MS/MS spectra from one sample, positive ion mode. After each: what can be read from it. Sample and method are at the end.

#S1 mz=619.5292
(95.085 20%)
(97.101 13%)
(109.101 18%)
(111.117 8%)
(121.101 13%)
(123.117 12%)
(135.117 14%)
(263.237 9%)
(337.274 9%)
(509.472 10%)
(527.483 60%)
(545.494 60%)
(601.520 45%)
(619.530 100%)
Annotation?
Tentative composition C39H71O5+. RT = 22.5 min

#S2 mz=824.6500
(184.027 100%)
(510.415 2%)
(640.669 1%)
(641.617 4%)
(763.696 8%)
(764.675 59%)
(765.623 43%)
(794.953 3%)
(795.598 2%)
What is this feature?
Tentative composition C48H91NO7P+. A better scan would help confirm this. RT = 22.6 min

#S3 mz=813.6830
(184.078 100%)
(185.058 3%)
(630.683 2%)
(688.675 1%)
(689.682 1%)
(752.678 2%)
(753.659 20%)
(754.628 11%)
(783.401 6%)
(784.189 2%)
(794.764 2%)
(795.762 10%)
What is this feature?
Tentative composition C47H94N2O6P+. Much of the strong signal is not assigned to this ion. RT = 22.6 min

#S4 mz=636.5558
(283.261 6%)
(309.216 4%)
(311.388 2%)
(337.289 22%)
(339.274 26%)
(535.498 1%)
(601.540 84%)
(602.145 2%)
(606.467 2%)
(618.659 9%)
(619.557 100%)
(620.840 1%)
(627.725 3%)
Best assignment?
Tentative composition C39H74NO5+. A better scan would help confirm this. RT = 22.6 min

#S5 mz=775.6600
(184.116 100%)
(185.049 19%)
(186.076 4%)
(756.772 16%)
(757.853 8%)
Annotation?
Tentative composition C44H90N2O6P+. What was isolated is the M+2 isotope of that ion. RT = 22.7 min

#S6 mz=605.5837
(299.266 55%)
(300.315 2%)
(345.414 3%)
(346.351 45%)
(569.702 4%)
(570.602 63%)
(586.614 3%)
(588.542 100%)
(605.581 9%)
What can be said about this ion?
Likely inorganic or metal-containing ion. A better scan would help confirm this. RT = 22.7 min

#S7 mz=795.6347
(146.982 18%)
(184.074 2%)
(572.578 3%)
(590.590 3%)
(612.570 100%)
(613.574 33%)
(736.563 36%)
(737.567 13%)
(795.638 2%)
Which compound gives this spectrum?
Likely formula C44H89N2O6P ([M+Na]+, ion C44H89N2NaO6P+). RT = 22.7 min

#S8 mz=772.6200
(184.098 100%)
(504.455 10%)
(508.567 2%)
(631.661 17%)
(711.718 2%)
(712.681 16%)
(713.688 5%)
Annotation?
Tentative composition C44H87NO7P+. RT = 22.7 min

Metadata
Species: Homo sapiens
Acquired on: LTQ Velos ETD
Method: LC-MS/MS lipidomics, positive mode
Material: blood plasma
Data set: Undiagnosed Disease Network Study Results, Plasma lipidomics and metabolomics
